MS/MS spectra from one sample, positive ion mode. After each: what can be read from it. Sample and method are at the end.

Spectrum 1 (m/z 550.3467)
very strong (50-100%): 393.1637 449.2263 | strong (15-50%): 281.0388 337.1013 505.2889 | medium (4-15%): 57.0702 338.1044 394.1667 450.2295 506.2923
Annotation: Mass differences fit C2H7N to 505.2889. By mass alone: 57.0702 C4H9+. Formula candidates: C25H54NNaO8P+ (77% of fragment height). Eluted at 9.7 min.

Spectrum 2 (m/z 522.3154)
very strong (50-100%): 393.1636 [C21H30O3PS+] | strong (15-50%): 281.0389 337.1012 [C17H22O3PS+] 449.2263 [C25H38O3PS+ loss of C4H11N] 505.2895 [C29H46O3PS+ loss of NH3] | medium (4-15%): 57.0701 [C4H9+] 71.0856 [C5H11+] 394.1675 450.2279 506.2940
Annotation: Best ion formula, uncertain: C29H49NO3PS+. This ion alone may not settle the call. Estimated probability 0.71. Eluted at 9.7 min.

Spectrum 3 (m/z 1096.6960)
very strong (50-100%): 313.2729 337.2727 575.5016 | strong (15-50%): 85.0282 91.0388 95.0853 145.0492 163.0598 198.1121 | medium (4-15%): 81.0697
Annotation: By mass alone: 163.0598 C6H11O5+, 145.0492 C6H9O4+, 95.0853 C7H11+, 91.0388 C3H7O3+, 85.0282 C4H5O2+, 81.0697 C6H9+. Eluted at 9.7 min.

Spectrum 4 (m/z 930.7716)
very strong (50-100%): 67.0542 [C5H7+] 81.0697 [C6H9+] 95.0853 [C7H11+] 109.1010 [C8H13+] | strong (15-50%): 69.0698 [C5H9+] 83.0853 [C6H11+] 93.0697 [C7H9+] 121.1010 601.5167 [C39H69O4+] 615.4949
Annotation: Ion C57H104NO8+, likely [M+NH4]+ of C57H100O8; structure open. Estimated probability 0.87. Eluted at 9.7 min.

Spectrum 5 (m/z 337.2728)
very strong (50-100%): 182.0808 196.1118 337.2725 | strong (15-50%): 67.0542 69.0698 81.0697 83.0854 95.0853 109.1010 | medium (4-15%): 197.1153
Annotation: The ion is C21H37O3+. Eluted at 9.7 min.

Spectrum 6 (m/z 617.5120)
very strong (50-100%): 617.5119 [C39H69O5+ (precursor)] | strong (15-50%): 67.0542 [C5H7+] 69.0698 [C5H9+] 81.0697 [C6H9+] 83.0853 [C6H11+] 95.0853 [C7H11+] 109.1010 [C8H13+] 121.1009 306.2784 599.5019 [C39H67O4+ loss of H2O]
Annotation: Best ion formula, uncertain: C39H69O5+. Estimated probability 0.70. Eluted at 9.7 min.

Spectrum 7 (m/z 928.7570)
very strong (50-100%): 67.0542 [C5H7+] 81.0697 [C6H9+] 95.0853 [C7H11+] 109.1010 [C8H13+] 613.4796 [C39H65O5+] | strong (15-50%): 93.0697 [C7H9+] 275.1998 [C18H27O2+] 277.2156 [C18H29O2+] 293.2108 [C18H29O3+] 599.5020 [C39H67O4+]
Annotation: Best ion formula, uncertain: C57H102NO8+. Eluted at 9.7 min.

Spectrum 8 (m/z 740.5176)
very strong (50-100%): 306.2783 [C20H36NO+] | strong (15-50%): 337.2727 [C21H37O3+] | medium (4-15%): 67.0543 [C5H7+] 69.0698 [C5H9+] 81.0697 [C6H9+] 95.0853 [C7H11+] 109.1010 [C8H13+] 307.2820 467.3726 [C28H51O5+] | weak (0-4%): 83.0853
Annotation: [M+H]+ of C41H74NO8P; a weak lead is LNAPE 18:2/N-18:2, CCCCCC=CCC=CCCCCCCCC(=O)NCCOP(=O)(O)OCC(O)COC(=O)CCCCCCCC=CCC=CCCCCC or something close to it. Likely class: Glycerophospholipids. Estimated probability 0.62. Eluted at 9.8 min.
Ranked candidates for C41H74NO8P [M+H]+: 62% LNAPE 18:2/N-18:2, CCCCCC=CCC=CCCCCCCCC(=O)NCCOP(=O)(O)OCC(O)COC(=O)CCCCCCCC=CCC=CCCCCC; 38% something else

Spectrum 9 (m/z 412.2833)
very strong (50-100%): 182.1171 [C10H16NO2+] 214.1068 412.2833 [C26H38NO3+ (precursor)] | strong (15-50%): 170.1171 [C9H16NO2+] 394.2729 [C26H36NO2+ loss of H2O] | medium (4-15%): 196.0963 [C10H14NO3+] 213.1633 [C16H21+] 217.1944 [C16H25+] 225.1633 [C17H21+] 231.1737 [C16H23O+]
Annotation: The ion is C26H38NO3+. Estimated probability 0.99. Eluted at 9.8 min.

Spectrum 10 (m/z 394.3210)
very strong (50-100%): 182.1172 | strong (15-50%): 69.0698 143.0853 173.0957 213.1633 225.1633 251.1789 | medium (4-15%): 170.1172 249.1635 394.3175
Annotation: By mass alone: 170.1172 C9H16NO2+, 143.0853 C11H11+, 69.0698 C5H9+. Eluted at 9.8 min.

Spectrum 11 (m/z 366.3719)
very strong (50-100%): 83.0853 [C6H11+] 366.3719 [C24H48NO+ (precursor)] | strong (15-50%): 57.0701 [C4H9+] 69.0698 [C5H9+] 71.0854 [C5H11+] 81.0697 [C6H9+] 95.0853 [C7H11+] 97.1010 [C7H13+] 111.1166 [C8H15+] 349.3455 [C24H45O+ loss of NH3]
Annotation: Ion C24H48NO+, likely [M+H]+ of C24H47NO; structure open. Estimated probability 0.95. Eluted at 9.8 min.

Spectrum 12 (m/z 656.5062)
very strong (50-100%): 109.1010 [C8H13+] 383.2416 [C21H35O6+] 467.3717 [C28H51O5+] | strong (15-50%): 67.0542 [C5H7+] 173.1168 [C9H17O3+] 468.3752 | medium (4-15%): 81.0698 [C6H9+] 95.0854 [C7H11+] 155.1062 [C9H15O2+] 384.2453
Annotation: Best ion formula, uncertain: C37H70NO8+. Eluted at 9.8 min.

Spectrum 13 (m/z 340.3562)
very strong (50-100%): 340.3565 [C22H46NO+ (precursor)] | medium (4-15%): 57.0701 [C4H9+] 88.0755 [C4H10NO+] 102.0913 [C5H12NO+] 145.1009 171.1164 196.1329 309.1840 | weak (0-4%): 69.0699 [C5H9+] 202.1219
Annotation: [M+H]+ of C22H45NO; a weak lead is Docosanamide, CCCCCCCCCCCCCCCCCCCCCC(N)=O or something close to it. Likely class: Fatty Acyls. Estimated probability 0.51. Eluted at 9.8 min.
Ranked candidates for C22H45NO [M+H]+: 39% Docosanamide, CCCCCCCCCCCCCCCCCCCCCC(N)=O; 61% something else

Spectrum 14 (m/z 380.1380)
very strong (50-100%): 132.0806 [C9H10N+] 380.1383 [C24H18N3O2+ (precursor)] | strong (15-50%): 91.0541 [C7H7+ benzyl/tropylium] 340.3564 | medium (4-15%): 69.0698 133.0840 323.1168 [C22H15N2O+ loss of C2H3NO] | weak (0-4%): 57.0701 70.0731 168.1014
Annotation: Likely Benzomalvin B, CN1C(=O)c2ccccc2-n2c(nc3ccccc3c2=O)C1=Cc1ccccc1 (C24H17N3O2, [M+H]+). Likely class: Pyrimidodiazepines. Estimated probability 0.71. Eluted at 9.8 min.
Ranked candidates for C24H17N3O2 [M+H]+: 71% Benzomalvin B, CN1C(=O)c2ccccc2-n2c(nc3ccccc3c2=O)C1=Cc1ccccc1; 29% something else

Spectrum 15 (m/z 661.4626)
very strong (50-100%): 661.4630 [C37H66NaO8+ (precursor)] | strong (15-50%): 405.2237 [C21H34NaO6+] 489.3540 [C28H50NaO5+] | medium (4-15%): 67.0542 [C5H7+] 109.1010 [C8H13+] 195.0989 [C9H16NaO3+] 467.3714 | weak (0-4%): 95.0854 [C7H11+] 173.1169 [C9H17O3+] 490.3574
Annotation: Best ion formula, uncertain: C37H66NaO8+. Eluted at 9.8 min.

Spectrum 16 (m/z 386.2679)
very strong (50-100%): 214.1070 368.2575 [C24H34NO2+ loss of H2O] 386.2678 [C24H36NO3+ (precursor)] | strong (15-50%): 170.1172 [C9H16NO2+] 173.1321 [C13H17+] 191.1791 [C14H23+] 196.1328 [C11H18NO2+] | medium (4-15%): 175.1478 [C13H19+] 199.1478 [C15H19+] 369.2605
Annotation: Ion C24H36NO3+, likely [M+H]+ of C24H35NO3; structure open. Estimated probability 0.92. Eluted at 9.9 min.

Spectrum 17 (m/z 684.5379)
very strong (50-100%): 67.0542 [C5H7+] 109.1010 [C8H13+] 494.3911 | strong (15-50%): 60.0445 119.0853 [C9H11+] 173.1169 [C9H17O3+] 282.2784 [C18H36NO+] 383.2422 [C21H35O6+] 384.2452 666.6370
Annotation: Best ion formula, uncertain: C39H74NO8+. Estimated probability 0.51. Eluted at 9.9 min.

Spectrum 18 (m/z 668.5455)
very strong (50-100%): 67.0542 [C5H7+] 81.0697 [C6H9+] 95.0853 [C7H11+] 109.1010 [C8H13+] 339.2885 [C21H39O3+] 493.3877 [C30H53O5+] 533.4188 | strong (15-50%): 69.0699 [C5H9+] 83.0854 [C6H11+] 93.0698 [C7H9+]
Annotation: Best ion formula, uncertain: C39H74NO7+. Estimated probability 0.85. Eluted at 9.9 min.

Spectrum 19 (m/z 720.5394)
very strong (50-100%): 67.0542 [C5H7+] 81.0697 [C6H9+] 109.1010 [C8H13+] 423.2730 [C24H39O6+] 491.3717 [C30H51O5+] 531.4032 [C33H55O5+] | strong (15-50%): 59.0493 [C3H7O+] 95.0854 [C7H11+] 149.1323 [C11H17+] 578.5213
Annotation: Best ion formula, uncertain: C42H74NO8+. Estimated probability 0.77. Eluted at 9.9 min.

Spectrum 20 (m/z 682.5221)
very strong (50-100%): 67.0542 [C5H7+] 109.1010 [C8H13+] 383.2418 [C21H35O6+] 493.3877 [C30H53O5+] | strong (15-50%): 95.0854 [C7H11+] 173.1169 [C9H17O3+] 494.3909 | medium (4-15%): 81.0697 [C6H9+] 83.0854 [C6H11+] 155.1062 [C9H15O2+]
Annotation: Best ion formula, uncertain: C39H72NO8+. Eluted at 9.9 min.

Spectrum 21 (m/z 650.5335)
very strong (50-100%): 81.0697 [C6H9+] 95.0854 [C7H11+] 335.2571 [C21H35O3+] 337.2728 [C21H37O3+] 615.4959 [C39H67O5+ loss of H2O + NH3] | strong (15-50%): 67.0542 [C5H7+] 93.0697 [C7H9+] 109.1010 [C8H13+] 121.1010 261.2209 [C18H29O+]
Annotation: Best ion formula, uncertain: C39H72NO6+. Eluted at 9.9 min.

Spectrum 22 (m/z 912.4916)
very strong (50-100%): 412.1559 484.2132 502.2235 841.4412 [C42H67NO16+•] 912.4916 [C46H74NO17+ (precursor)] | strong (15-50%): 410.1399 [C16H26O12+•] 430.1666 501.2162 [C20H37O14+] 525.2399 [C22H39NO13+•] 869.4723 [C44H71NO16+•]
Annotation: Best ion formula, uncertain: C46H74NO17+. This ion alone may not settle the call. Estimated probability 0.65. Eluted at 9.9 min.

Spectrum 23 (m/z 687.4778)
very strong (50-100%): 687.4775 [C39H68NaO8+ (precursor)] | strong (15-50%): 109.1010 [C8H13+] 405.2236 [C21H34NaO6+] 515.3694 [C30H52NaO5+] | medium (4-15%): 67.0542 [C5H7+] 173.1169 [C9H17O3+] 195.0988 [C9H16NaO3+] 493.3876 [C30H53O5+] 516.3728 | weak (0-4%): 83.0854 [C6H11+]
Annotation: Best ion formula, uncertain: C39H68NaO8+. Eluted at 9.9 min.

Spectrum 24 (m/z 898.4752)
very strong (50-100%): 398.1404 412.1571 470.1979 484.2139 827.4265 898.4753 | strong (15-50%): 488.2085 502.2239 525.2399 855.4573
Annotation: Not annotated. Eluted at 9.9 min.

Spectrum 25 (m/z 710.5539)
very strong (50-100%): 59.0605 67.0542 [C5H7+] 109.1011 [C8H13+] 493.3871 [C30H53O5+] | strong (15-50%): 69.0698 [C5H9+] 69.9462 81.0698 [C6H9+] 95.0853 [C7H11+] 393.2631 [C23H37O5+] 503.4061
Annotation: Best ion formula, uncertain: C41H76NO8+. This ion alone may not settle the call. Estimated probability 0.64. Eluted at 9.9 min.

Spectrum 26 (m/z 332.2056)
very strong (50-100%): 135.1163 [C10H15+] | strong (15-50%): 83.0852 [C6H11+] 95.0854 [C7H11+] 107.0853 [C8H11+] 109.1010 [C8H13+] 121.1012 153.1268 [C10H17O+] 163.1474 [C12H19+] 188.0544 [C7H10NO5+] 191.1791 [C14H23+]
Annotation: Best ion formula, uncertain: C16H30NO6+. A better scan would help confirm this. Estimated probability 0.82. Eluted at 9.9 min.

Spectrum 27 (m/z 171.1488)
very strong (50-100%): 89.0708 [C3H9N2O+ loss of C6H10] 171.1488 [C9H19N2O+ (precursor)] | strong (15-50%): 72.0443 [C3H6NO+ loss of C6H13N] | medium (4-15%): 83.0854 [C6H11+ loss of C3H8N2O] 100.1119 [C6H14N+ loss of C3H5NO] | weak (0-4%): 55.0544 130.1589
Annotation: Ion C9H19N2O+, likely [M+H]+ of C9H18N2O; structure open. Estimated probability 0.89. Eluted at 10.0 min.
Ranked candidates for C9H18N2O [M+H]+: 28% 3-Cyclohexyl-1,1-dimethylurea, CN(C)C(=O)NC1CCCCC1; 72% something else

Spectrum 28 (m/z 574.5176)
very strong (50-100%): 276.2681 [C19H34N+] 280.2629 [C18H34NO+] | strong (15-50%): 69.0699 [C5H9+] 81.0698 [C6H9+] 83.0854 [C6H11+] 95.0854 [C7H11+] 109.1010 [C8H13+] 259.2414 [C19H31+] 538.4974 [C37H64NO+ loss of 2 H2O] 556.5068 [C37H66NO2+ loss of H2O]
Annotation: Likely the lipid Cer 37:4;O2 (C37H67NO3, [M+H]+). Estimated probability 0.79. Eluted at 10.0 min.

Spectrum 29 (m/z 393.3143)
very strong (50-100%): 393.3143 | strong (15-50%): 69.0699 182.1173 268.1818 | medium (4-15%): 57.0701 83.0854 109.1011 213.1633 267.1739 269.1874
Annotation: By mass alone: 109.1011 C8H13+, 83.0854 C6H11+, 69.0699 C5H9+, 57.0701 C4H9+. Eluted at 10.0 min.

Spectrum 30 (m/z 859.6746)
very strong (50-100%): 859.6749 [C54H92NaO6+ (precursor)] | strong (15-50%): 579.4370 [C36H60NaO4+] 581.4521 [C36H62NaO4+] | medium (4-15%): 67.0543 [C5H7+] 81.0699 [C6H9+] 95.0855 [C7H11+] 301.2128 [C18H30NaO2+] 580.4394 582.4564 | weak (0-4%): 109.1009 [C8H13+]
Annotation: Best ion formula, uncertain: C54H92NaO6+. Estimated probability 0.61. Eluted at 10.0 min.

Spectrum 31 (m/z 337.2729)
very strong (50-100%): 337.2729 [C21H37O3+ (precursor)] | strong (15-50%): 67.0543 [C5H7+] 69.0699 [C5H9+] 81.0698 [C6H9+] 83.0854 [C6H11+] 95.0854 [C7H11+] 109.1011 [C8H13+] 182.0810 196.1118 | medium (4-15%): 97.1011 [C7H13+]
Annotation: The ion is C21H37O3+. Estimated probability 0.93. Eluted at 10.1 min.

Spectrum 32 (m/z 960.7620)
very strong (50-100%): 309.2781 [C20H37O2+] | medium (4-15%): 69.0699 [C5H9+] 81.0698 [C6H9+] 83.0854 [C6H11+] 95.0854 [C7H11+] 310.2816 313.2731 [C19H37O3+] 337.2729 [C21H37O3+] 339.2886 [C21H39O3+] 960.7704 [C59H103NNaO7+ (precursor)]
Annotation: Best ion formula, uncertain: C59H103NNaO7+. This ion alone may not settle the call. Estimated probability 0.59. Eluted at 10.1 min.

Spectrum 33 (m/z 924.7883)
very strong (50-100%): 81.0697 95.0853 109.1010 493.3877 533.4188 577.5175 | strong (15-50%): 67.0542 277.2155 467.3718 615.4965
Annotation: By mass alone: 109.1010 C8H13+, 95.0853 C7H11+, 81.0697 C6H9+, 67.0542 C5H7+. Eluted at 10.1 min.

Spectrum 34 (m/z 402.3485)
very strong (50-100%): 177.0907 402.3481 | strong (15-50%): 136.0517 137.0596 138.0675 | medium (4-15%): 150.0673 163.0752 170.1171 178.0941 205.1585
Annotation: By mass alone: 170.1171 C9H16NO2+, 137.0596 C8H9O2+. Eluted at 10.1 min.

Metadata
Organism or sample type: Alternaria
Mass spectrometer: Q Exactive
Sample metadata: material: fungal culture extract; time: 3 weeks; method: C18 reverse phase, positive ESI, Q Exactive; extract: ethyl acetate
Study: Chemical and Genetic Fungal Diversity
Keywords: LCMS, ALTERNARIA
